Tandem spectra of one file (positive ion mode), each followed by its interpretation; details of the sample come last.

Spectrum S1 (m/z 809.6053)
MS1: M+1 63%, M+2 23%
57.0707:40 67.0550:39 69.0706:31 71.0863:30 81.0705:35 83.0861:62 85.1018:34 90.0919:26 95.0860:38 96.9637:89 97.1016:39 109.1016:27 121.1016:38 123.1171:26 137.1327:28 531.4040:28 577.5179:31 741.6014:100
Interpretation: Ion formula probably C49H86KO6+. Class: Glycerolipids. This ion alone may not settle the call. (p = 0.85). RT 16.7 min. CE 27.5.

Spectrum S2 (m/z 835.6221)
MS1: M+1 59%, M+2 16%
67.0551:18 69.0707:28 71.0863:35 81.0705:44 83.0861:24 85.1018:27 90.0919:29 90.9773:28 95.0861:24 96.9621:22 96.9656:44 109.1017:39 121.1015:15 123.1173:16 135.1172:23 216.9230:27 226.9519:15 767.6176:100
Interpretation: The ion is C51H88KO6+. Class: Glycerolipids. This ion alone may not settle the call. (p = 0.97). RT 16.8 min. CE 27.5.

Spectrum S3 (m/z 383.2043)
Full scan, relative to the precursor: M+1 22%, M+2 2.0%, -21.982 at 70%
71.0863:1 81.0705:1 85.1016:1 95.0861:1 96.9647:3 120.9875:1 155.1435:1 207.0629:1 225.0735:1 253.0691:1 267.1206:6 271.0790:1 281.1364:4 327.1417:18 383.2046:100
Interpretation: Neutral losses: C4H8 to 327.1417. [M+Na]+ of C18H32O7, probably Tributyl citrate, CCCCOC(=O)CC(O)(CC(=O)OCCCC)C(=O)OCCCC. Class: Carboxylic acids and derivatives. (p = 0.89). RT 16.8 min. CE 27.5.
Candidates for C18H32O7 [M+Na]+, with the chance of each: Tributyl citrate, CCCCOC(=O)CC(O)(CC(=O)OCCCC)C(=O)OCCCC 0.89; tris(2-methylpropyl) 2-hydroxypropane-1,2,3-tricarboxylate, CC(C)COC(=O)CC(O)(CC(=O)OCC(C)C)C(=O)OCC(C)C 0.06; something else 0.05

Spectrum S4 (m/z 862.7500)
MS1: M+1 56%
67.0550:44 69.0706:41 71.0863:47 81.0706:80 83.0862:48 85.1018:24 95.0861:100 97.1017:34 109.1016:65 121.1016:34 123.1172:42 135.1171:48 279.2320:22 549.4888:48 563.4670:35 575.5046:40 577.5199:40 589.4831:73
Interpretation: Peaks explained: 95.0861 C7H11+, 81.0706 C6H9+. Ion formula probably C53H100NO7+. RT 16.8 min. CE 27.5.

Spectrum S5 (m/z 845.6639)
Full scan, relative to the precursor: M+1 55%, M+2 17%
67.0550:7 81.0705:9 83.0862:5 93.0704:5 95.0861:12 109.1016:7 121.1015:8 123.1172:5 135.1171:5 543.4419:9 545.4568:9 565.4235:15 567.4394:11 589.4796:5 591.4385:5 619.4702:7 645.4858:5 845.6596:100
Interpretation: Fragments with one fitting formula: 109.1016 C8H13+, 95.0861 C7H11+, 83.0862 C6H11+, 81.0705 C6H9+, 67.0550 C5H7+. RT 16.8 min. CE 27.5.

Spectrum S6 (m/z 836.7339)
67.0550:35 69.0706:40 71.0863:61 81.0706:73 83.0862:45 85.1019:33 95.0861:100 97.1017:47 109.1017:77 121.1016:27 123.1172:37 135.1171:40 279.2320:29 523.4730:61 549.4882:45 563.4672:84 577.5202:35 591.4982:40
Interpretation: Ion formula probably C51H98NO7+. The spectrum may be mixed. RT 16.7 min. CE 27.5.

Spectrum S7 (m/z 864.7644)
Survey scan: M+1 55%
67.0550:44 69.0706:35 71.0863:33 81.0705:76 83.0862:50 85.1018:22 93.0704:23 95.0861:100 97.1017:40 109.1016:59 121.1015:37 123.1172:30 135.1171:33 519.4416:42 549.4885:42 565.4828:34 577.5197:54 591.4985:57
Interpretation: Main product ions: 95.0861 C7H11+, 81.0705 C6H9+. Ion formula probably C53H102NO7+. RT 16.8 min. CE 27.5.

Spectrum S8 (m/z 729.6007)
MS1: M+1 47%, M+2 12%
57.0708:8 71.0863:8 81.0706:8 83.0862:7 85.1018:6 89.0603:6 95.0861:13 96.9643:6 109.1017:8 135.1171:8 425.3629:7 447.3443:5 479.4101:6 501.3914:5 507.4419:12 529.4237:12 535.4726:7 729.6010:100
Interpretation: Ion formula probably C44H82NaO6+. RT 16.7 min. CE 27.5.

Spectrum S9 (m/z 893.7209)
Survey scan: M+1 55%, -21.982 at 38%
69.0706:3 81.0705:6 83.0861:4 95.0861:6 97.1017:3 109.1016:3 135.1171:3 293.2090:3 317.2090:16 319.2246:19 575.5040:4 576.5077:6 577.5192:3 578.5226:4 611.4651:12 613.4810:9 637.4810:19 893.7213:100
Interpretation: Ion formula probably C55H98NaO7+. RT 16.8 min. CE 27.5.

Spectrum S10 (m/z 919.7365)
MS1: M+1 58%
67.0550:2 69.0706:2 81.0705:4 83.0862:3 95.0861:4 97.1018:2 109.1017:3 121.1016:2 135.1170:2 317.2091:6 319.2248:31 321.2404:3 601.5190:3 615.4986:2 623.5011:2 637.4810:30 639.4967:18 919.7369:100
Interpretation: Fragment formulas: 639.4967 C39H68NaO5+, 637.4810 C39H66NaO5+, 319.2248 C18H32NaO3+, 317.2091 C18H30NaO3+, 95.0861 C7H11+, 81.0705 C6H9+. Ion formula probably C57H100NaO7+. RT 16.5 min. CE 27.5.

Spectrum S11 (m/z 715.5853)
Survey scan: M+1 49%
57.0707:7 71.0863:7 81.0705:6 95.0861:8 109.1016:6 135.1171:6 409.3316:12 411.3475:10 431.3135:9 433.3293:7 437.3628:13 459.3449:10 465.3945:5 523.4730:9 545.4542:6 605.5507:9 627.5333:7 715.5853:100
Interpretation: Fragment formulas: 605.5507 C37H74NaO4+, 459.3449 C27H48NaO4+, 437.3628 C25H50NaO4+, 431.3135 C25H44NaO4+. C43H80NaO6+; most likely C43H80O6 as [M+Na]+. No structure assigned. Class: Glycerolipids. (p = 0.80). RT 16.7 min. CE 27.5.

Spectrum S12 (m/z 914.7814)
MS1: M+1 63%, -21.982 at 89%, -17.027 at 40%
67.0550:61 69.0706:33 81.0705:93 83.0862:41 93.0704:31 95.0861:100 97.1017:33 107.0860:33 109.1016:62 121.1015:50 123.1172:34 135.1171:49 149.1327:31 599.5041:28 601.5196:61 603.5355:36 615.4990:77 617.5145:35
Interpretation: Fragments: 615.4990 C39H67O5+, 95.0861 C7H11+, 81.0705 C6H9+. C57H104NO7+; most likely C57H100O7 as [M+NH4]+. No structure assigned. Class: Glycerolipids. (p = 0.93). RT 16.8 min. CE 27.5.

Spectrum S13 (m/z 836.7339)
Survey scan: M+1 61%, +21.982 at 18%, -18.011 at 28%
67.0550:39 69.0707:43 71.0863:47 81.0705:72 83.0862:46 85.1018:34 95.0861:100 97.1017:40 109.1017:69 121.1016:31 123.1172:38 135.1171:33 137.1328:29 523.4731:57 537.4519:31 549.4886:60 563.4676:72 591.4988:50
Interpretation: Ion formula probably C51H98NO7+. RT 16.5 min. CE 27.5.

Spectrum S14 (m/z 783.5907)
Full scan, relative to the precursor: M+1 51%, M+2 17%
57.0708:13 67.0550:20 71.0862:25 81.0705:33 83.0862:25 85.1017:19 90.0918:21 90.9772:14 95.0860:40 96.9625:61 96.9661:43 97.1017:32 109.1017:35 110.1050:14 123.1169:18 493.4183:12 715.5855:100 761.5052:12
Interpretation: The ion is C47H84KO6+. Class: Glycerolipids. This ion alone may not settle the call. (p = 0.97). RT 16.7 min. CE 27.5.

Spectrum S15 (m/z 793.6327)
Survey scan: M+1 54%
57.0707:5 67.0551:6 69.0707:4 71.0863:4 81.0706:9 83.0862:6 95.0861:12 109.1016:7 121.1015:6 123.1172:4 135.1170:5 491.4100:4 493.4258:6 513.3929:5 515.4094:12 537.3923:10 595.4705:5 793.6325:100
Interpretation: C49H86NaO6+; most likely C49H86O6 as [M+Na]+. No structure assigned. A better scan would help confirm this. (p = 0.75). RT 16.8 min. CE 27.5.

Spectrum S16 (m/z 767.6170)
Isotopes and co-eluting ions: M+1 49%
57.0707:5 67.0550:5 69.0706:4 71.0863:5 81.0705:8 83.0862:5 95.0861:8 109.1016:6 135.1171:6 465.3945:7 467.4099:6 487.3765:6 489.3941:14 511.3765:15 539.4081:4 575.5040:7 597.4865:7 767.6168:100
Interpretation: Ion formula probably C47H84NaO6+. RT 16.8 min. CE 27.5.

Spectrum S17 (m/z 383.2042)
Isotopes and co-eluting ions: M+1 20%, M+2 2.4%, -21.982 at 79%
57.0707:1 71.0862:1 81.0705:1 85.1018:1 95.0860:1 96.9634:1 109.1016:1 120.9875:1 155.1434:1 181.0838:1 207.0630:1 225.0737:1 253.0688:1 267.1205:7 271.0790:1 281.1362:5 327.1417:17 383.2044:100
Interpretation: Neutral losses: C4H8 to 327.1417. [M+Na]+ of C18H32O7, probably Tributyl citrate, CCCCOC(=O)CC(O)(CC(=O)OCCCC)C(=O)OCCCC. Class: Carboxylic acids and derivatives. (p = 0.89). RT 16.6 min. CE 27.5.
Candidates for C18H32O7 [M+Na]+, with the chance of each: Tributyl citrate, CCCCOC(=O)CC(O)(CC(=O)OCCCC)C(=O)OCCCC 0.89; tris(2-methylpropyl) 2-hydroxypropane-1,2,3-tricarboxylate, CC(C)COC(=O)CC(O)(CC(=O)OCC(C)C)C(=O)OCC(C)C 0.06; something else 0.05

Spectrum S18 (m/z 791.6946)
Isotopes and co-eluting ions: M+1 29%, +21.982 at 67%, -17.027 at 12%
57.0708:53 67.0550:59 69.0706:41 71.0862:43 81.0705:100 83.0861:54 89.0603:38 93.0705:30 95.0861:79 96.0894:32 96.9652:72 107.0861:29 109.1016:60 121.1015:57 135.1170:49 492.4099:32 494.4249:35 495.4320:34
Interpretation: Fragments with one fitting formula: 109.1016 C8H13+, 95.0861 C7H11+, 83.0861 C6H11+, 81.0705 C6H9+, 67.0550 C5H7+. RT 16.6 min. CE 27.5.

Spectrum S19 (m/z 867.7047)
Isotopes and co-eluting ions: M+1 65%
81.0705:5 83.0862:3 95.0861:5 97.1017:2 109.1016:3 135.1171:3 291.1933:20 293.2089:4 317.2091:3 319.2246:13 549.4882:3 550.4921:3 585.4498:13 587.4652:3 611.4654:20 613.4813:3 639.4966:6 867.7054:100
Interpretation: Fragments: 639.4966 C39H68NaO5+, 611.4654 C37H64NaO5+, 585.4498 C35H62NaO5+, 319.2246 C18H32NaO3+, 291.1933 C16H28NaO3+, 81.0705 C6H9+. Ion formula probably C53H96NaO7+. RT 16.7 min. CE 27.5.

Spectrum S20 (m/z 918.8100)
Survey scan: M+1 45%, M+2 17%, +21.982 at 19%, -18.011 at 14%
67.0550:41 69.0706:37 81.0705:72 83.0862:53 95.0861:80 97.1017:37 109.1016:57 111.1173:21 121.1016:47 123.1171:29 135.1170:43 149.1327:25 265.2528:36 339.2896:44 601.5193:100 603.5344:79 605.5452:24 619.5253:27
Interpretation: Ion formula probably C57H108NO7+. (p = 0.80). RT 16.6 min. CE 27.5.

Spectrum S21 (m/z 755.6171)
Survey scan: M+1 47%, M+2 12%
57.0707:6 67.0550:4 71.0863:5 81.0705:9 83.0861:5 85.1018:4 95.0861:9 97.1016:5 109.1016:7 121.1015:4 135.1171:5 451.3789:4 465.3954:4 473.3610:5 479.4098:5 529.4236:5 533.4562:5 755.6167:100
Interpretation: Assigned ions: 95.0861 C7H11+, 81.0705 C6H9+. C46H84NaO6+; most likely C46H84O6 as [M+Na]+. No structure assigned. Class: Glycerolipids. (p = 0.89). RT 16.6 min. CE 27.5.

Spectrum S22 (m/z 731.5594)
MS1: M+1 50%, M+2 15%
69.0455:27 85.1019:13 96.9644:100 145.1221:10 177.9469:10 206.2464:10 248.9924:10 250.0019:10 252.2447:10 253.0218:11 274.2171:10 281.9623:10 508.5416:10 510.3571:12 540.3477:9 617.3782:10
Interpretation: Ion formula probably C41H80O8P+. A better scan would help confirm this. RT 16.5 min. CE 27.5.

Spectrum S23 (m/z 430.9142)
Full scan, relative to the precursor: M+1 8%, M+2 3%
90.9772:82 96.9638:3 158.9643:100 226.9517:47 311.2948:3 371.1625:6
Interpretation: Reads as salt cluster ion (C6H6O12Na7+). (p = 0.84). RT 16.7 min. CE 27.5.

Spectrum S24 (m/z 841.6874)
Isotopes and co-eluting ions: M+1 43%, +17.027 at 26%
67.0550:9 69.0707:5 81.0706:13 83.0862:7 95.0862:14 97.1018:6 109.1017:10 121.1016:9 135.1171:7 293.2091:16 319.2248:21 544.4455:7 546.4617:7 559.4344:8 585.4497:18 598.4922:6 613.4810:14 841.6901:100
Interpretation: Ion formula probably C51H94NaO7+. RT 16.6 min. CE 27.5.

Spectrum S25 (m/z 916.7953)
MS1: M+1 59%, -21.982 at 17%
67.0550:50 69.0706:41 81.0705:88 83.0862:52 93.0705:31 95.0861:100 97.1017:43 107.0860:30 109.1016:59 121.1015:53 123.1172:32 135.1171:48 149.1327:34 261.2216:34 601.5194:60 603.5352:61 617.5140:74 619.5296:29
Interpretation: Fragments: 603.5352 C39H71O4+, 95.0861 C7H11+, 81.0705 C6H9+. Ion formula probably C57H106NO7+. RT 16.8 min. CE 27.5.

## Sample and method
Species: Homo sapiens
Mass spectrometer: Thermo Q Exactive Orbitrap
Preparation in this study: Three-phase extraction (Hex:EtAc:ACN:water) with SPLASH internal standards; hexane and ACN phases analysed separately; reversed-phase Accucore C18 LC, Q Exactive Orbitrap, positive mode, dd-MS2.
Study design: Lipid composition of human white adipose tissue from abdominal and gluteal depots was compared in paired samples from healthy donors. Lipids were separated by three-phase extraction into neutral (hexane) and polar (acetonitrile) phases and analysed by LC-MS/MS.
Clinical group: healthy
Material: adipose tissue
Extract: hexane phase (neutral lipids)
Sample: extraction phase: HEX
Study: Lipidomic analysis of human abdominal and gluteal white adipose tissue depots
